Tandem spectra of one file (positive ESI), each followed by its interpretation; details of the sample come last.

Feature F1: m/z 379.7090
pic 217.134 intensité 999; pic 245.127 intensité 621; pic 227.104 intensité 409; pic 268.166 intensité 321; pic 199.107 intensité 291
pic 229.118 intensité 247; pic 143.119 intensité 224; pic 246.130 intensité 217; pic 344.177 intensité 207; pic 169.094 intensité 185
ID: Unknown. RT 236 s.

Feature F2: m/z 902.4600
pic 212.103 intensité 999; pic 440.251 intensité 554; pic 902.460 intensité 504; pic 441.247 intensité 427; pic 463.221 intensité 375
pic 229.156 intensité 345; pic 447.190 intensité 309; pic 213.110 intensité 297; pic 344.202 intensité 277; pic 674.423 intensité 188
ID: Ion C42H64N9O13+, likely [M+H]+ of C42H63N9O13; structure open. This scan alone may not settle the call. Confidence 0.91. RT 238 s.
Ranked candidates for C42H63N9O13 [M+H]+: CCC(C)C(NC(=O)C1CCCN1C(=O)C(CC(N)=O)NC(=O)C1CCCN1C(=O)C(NC(=O)C(CC(=O)O)NC(=O)C(CO)NC(=O)C(N)Cc1ccccc1)C(C)CC)C(=O)O (25%); none of these (75%)
Fragment ions: 212.103 C9H14N3O3+; 902.460 C42H64N9O13+ precursor

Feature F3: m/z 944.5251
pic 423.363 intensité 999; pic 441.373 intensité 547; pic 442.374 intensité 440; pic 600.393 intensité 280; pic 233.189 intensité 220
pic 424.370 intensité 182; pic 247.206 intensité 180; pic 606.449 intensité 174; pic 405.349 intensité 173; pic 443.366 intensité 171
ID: Best ion formula, uncertain: C47H78NO18+. Confidence 0.72. RT 329 s.
Fragment ions: 233.189 C16H25O+; 247.206 C17H27O+; 405.349 C30H45+; 423.363 C30H47O+; 441.373 C30H49O2+; 443.366 C33H47+; 600.393 C28H58NO12+; 606.449 C39H60NO4+

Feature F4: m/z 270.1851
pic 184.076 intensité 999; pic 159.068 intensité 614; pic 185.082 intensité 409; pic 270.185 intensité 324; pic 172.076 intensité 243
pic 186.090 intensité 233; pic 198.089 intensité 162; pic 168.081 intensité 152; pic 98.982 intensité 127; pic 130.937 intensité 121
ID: Tentative formulas, best first: C18H24NO+ (52% of fragment height). If right, neutral C18H23NO, [M+H]+. If C18H24NO+: peaks explained: 186.090 C12H12NO+, 184.076 C12H10NO+, 172.076 C11H10NO+, 168.081 C12H10N+. RT 374 s.

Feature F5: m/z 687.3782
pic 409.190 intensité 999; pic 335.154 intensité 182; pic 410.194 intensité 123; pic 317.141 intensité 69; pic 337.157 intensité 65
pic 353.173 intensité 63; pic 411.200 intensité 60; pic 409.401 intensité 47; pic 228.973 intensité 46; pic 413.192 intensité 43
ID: Tentative formulas, best first: C35H61O9P2+ (86% of fragment height). RT 393 s.

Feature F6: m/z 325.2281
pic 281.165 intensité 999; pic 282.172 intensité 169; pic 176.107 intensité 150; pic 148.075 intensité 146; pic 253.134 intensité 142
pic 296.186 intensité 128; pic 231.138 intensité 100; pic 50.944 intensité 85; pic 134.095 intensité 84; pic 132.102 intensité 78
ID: Best ion formula, uncertain: C21H29N2O+. Confidence 0.76. RT 419 s.
Fragment ions: 134.095 C9H12N+; 148.075 C9H10NO+; 176.107 C11H14NO+; 253.134 C16H17N2O+ loss of C5H12; 281.165 C18H21N2O+ loss of C3H8

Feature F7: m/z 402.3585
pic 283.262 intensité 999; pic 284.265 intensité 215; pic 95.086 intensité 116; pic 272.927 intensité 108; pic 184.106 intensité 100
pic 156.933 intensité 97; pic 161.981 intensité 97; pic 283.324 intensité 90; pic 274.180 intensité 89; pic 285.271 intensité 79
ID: Best ion formula, uncertain: C23H48NO4+. Confidence 0.62. RT 434 s.
Fragment ions: 95.086 C7H11+; 283.262 C18H35O2+

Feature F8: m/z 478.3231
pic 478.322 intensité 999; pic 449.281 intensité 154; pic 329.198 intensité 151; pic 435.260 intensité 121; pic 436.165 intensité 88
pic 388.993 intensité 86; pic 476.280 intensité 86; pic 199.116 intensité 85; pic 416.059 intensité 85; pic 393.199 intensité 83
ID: Best ion formula, uncertain: C33H40N3+. This scan alone may not settle the call. RT 457 s.

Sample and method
Species named by the depositors: Homo sapiens
Mass spectrometer: maXis
Preparation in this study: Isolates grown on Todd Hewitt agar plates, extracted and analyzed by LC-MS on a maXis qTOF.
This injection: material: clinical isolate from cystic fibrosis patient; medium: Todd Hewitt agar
Dataset: CF Strains Todd Hewitt Agar
Tags: Cystic fibrosis, bacterial isolates
Repository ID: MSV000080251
